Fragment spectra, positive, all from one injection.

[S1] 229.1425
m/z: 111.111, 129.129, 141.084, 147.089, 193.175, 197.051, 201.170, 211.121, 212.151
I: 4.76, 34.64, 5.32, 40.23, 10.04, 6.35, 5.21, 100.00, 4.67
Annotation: Best ion formula, uncertain: C12H21O4+. This scan alone may not settle the call. Some main peaks are unassigned, so the spectrum may be mixed. Observed at 10.6 min.

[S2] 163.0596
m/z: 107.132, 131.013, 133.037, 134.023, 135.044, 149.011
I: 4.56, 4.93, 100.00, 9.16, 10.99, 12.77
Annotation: Best ion formula, uncertain: C6H11O5+. This scan alone may not settle the call. Some main peaks are unassigned, so the spectrum may be mixed. Observed at 10.6 min.

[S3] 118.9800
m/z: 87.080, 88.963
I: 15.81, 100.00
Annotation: Likely inorganic or metal-containing ion. This scan alone may not settle the call. Observed at 10.6 min.

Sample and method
Organism: Homo sapiens
Instrument: LTQ Orbitrap Velos (Thermo Scientific)
Material: maternal plasma
Title: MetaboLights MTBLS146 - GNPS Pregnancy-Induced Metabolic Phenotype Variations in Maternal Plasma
